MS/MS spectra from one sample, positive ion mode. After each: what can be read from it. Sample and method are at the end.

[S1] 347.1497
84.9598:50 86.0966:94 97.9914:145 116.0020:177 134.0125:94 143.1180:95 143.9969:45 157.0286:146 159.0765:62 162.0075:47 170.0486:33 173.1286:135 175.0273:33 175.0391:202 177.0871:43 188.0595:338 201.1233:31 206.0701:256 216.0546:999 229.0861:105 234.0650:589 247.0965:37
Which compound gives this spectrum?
Fragments with one fitting formula: 159.0765 C6H11N2O3+, 86.0966 C5H12N+. Candidate ion formulas, none certain: C12H23N6O4S+ 0.28. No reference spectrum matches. RT = 41 s

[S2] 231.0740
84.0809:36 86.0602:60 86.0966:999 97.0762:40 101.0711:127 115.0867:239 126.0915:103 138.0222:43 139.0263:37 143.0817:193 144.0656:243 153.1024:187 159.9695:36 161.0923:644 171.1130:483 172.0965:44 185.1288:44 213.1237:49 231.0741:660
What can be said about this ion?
Fragments with one fitting formula: 143.0817 C6H11N2O2+, 101.0711 C4H9N2O+, 86.0602 C4H8NO+. No confident formula. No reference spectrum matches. RT = 44 s

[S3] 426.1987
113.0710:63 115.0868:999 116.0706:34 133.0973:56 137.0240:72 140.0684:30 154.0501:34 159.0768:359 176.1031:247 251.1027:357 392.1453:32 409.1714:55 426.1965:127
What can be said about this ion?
Fragments with one fitting formula: 159.0768 C6H11N2O3+, 133.0973 C5H13N2O2+, 115.0868 C5H11N2O+, 113.0710 C5H9N2O+. Candidate ion formulas, none certain: C18H28N5O7+ 0.49. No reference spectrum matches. RT = 45 s

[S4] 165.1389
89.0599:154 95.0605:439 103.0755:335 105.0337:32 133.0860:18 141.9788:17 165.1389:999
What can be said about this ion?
Best ion formula, uncertain: C10H17N2+. RT = 45 s

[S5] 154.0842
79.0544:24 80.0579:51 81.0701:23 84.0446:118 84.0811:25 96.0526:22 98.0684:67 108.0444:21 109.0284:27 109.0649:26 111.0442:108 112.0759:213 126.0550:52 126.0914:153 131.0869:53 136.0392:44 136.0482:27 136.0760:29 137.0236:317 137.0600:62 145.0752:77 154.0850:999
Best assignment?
Fragments with one fitting formula: 112.0759 C6H10NO+, 84.0811 C5H10N+, 84.0446 C4H6NO+. Possible markers: 84.0446 (glutamate or glutamine fragment). No confident formula. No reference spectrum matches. RT = 46 s

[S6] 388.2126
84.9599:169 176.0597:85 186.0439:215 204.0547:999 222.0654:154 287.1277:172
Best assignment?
Reads as calcium adduct ion (CaC18H36O6+). Estimated probability 0.67. RT = 48 s

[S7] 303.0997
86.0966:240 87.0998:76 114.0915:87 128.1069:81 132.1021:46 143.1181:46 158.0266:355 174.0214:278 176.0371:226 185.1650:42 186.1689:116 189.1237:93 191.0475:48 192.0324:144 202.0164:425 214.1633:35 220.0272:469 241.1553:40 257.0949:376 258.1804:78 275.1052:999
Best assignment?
Precursor loses CO to 275.1052, CH2O2 to 257.0949. Fragments with one fitting formula: 86.0966 C5H12N+. Possible markers: 86.0966 (leucine or isoleucine immonium). Candidate ion formulas, none certain: C12H19N2O5S+ 0.14. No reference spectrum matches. RT = 48 s

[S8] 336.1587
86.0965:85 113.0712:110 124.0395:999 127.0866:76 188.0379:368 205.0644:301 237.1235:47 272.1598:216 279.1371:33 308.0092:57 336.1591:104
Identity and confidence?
Fragments with one fitting formula: 113.0712 C5H9N2O+, 86.0965 C5H12N+. Candidate ion formulas, none certain: C13H26N3O5S+ 0.29. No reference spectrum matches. RT = 50 s

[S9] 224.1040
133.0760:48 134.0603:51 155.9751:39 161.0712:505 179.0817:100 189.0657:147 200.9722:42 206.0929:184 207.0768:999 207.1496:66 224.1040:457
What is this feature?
Precursor loses NH3 to 207.0768, H2O to 206.0929, CH3NO to 179.0817. Candidate ion formulas, none certain: C10H14N3O3+ 0.85. Top candidate: [M+H]+ of C10H13N3O3. If C10H14N3O3+: fragment formulas: 207.0768 C10H11N2O3+, 206.0929 C10H12N3O2+, 189.0657 C10H9N2O2+, 179.0817 C9H11N2O2+, 161.0712 C9H9N2O+, 134.0603 C8H8NO+, 133.0760 C8H9N2+. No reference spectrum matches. RT = 55 s

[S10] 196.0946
110.0214:772[C3H5NNaO2+ (loss of C5H10O)] 137.0576:87[C6H10NaO2+ (loss of C2H5NO)] 196.0948:999[precursor]
Which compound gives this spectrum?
C8H15NNaO3+; most likely C8H15NO3 as [M+Na]+. No structure assigned. Estimated probability 0.88. RT = 57 s.
Ranked candidates for C8H15NO3 [M+Na]+: N-acetyl-l-leucine, CC(=O)NC(CC(C)C)C(=O)O: 0.34 | none of these: 0.66

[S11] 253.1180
103.0390:55[C4H7O3+] 120.0809:695[C8H10N+] 134.0967:53[C9H12N+] 162.0916:53[C10H12NO+ (loss of C2H5NO3)] 166.0865:999[C9H12NO2+ (loss of C3H5NO2)] 181.9665:106 199.9774:47 207.1134:278[C11H15N2O2+ (loss of CH2O2)] 235.1079:64[C12H15N2O3+ (loss of H2O)] 253.1170:530[precursor]
What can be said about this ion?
Likely Ser-phe, NC(CO)C(=O)NC(Cc1ccccc1)C(=O)O or a close isomer (C12H16N2O4, [M+H]+). Likely class: Carboxylic acids and derivatives. Estimated probability 0.90. RT = 58 s.
Ranked candidates for C12H16N2O4 [M+H]+: Ser-phe, NC(CO)C(=O)NC(Cc1ccccc1)C(=O)O: 0.90 | none of these: 0.10

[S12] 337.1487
84.9600:51 87.0553:55[C3H7N2O+] 120.0809:999[C8H10N+] 127.0503:99[C5H7N2O2+] 130.0654:199[C9H8N+] 155.0453:102[C6H7N2O3+] 166.0863:52[C9H12NO2+] 172.0742:169[C9H8N4+•] 175.0872:179[C10H11N2O+] 189.1013:73[C11H13N2O+] 200.0716:191[C12H10NO2+] 215.0822:96[C12H11N2O2+] 217.0978:285[C12H13N2O2+] 223.1080:141[C11H15N2O3+] 234.1240:780[C12H16N3O2+] 245.0923:36 261.0872:45[C13H13N2O4+ (loss of C2H8N2O)] 262.1194:127[C13H16N3O3+ (loss of C2H5NO2)] 273.0755:211[C13H11N3O4+•] 274.1194:55[C14H16N3O3+ (loss of CH5NO2)] 291.0877:35 303.0981:151
Best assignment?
[M+H]+ of C15H20N4O5; a weak lead is Asn-Phe-Gly, NC(=O)CC(N)C(=O)NC(Cc1ccccc1)C(=O)NCC(=O)O or something close to it. Likely class: Polypeptides. Estimated probability 0.66. RT = 62 s.
Ranked candidates for C15H20N4O5 [M+H]+: Asn-Phe-Gly, NC(=O)CC(N)C(=O)NC(Cc1ccccc1)C(=O)NCC(=O)O: 0.66 | none of these: 0.34

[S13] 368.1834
101.0711:153[C4H9N2O+] 110.0715:117[C5H8N3+] 120.0809:391[C8H10N+] 158.0966:39 164.1182:37 176.1076:88[C11H14NO+] 177.1026:69[C10H13N2O+] 179.0453:58[C8H7N2O3+] 201.0273:41 209.1400:81 221.1289:999[C12H17N2O2+] 237.1349:83 249.1236:252[C13H17N2O3+] 267.1342:32 350.1727:75[C17H24N3O5+ (loss of H2O)]
Which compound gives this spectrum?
[M+H]+ of C17H25N3O6; a weak lead is Thr-Phe-Thr, CC(O)C(N)C(=O)NC(Cc1ccccc1)C(=O)NC(C(=O)O)C(C)O or something close to it. Likely class: Polypeptides. Estimated probability 0.62. RT = 66 s.
Ranked candidates for C17H25N3O6 [M+H]+: Thr-Phe-Thr, CC(O)C(N)C(=O)NC(Cc1ccccc1)C(=O)NC(C(=O)O)C(C)O: 0.62 | none of these: 0.38

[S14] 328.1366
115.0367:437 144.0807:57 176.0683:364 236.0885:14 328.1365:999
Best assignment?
Fragments with one fitting formula: 144.0807 C10H10N+. Candidate ion formulas, none certain: C13H23NNaO7+ 0.32. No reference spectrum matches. RT = 76 s

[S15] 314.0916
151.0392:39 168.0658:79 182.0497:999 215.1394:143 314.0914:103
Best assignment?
Precursor loses C5H8O4 to 182.0497. No confident formula. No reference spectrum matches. RT = 81 s

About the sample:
Source: Amycolatopsis
Instrument: Q-Exactive
Preparation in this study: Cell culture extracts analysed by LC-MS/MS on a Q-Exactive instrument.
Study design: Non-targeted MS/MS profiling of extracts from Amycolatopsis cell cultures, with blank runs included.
Run details: material: cell culture extract; method: Q-Exactive LC-MS/MS
Study: Amycolatopsis Extracts
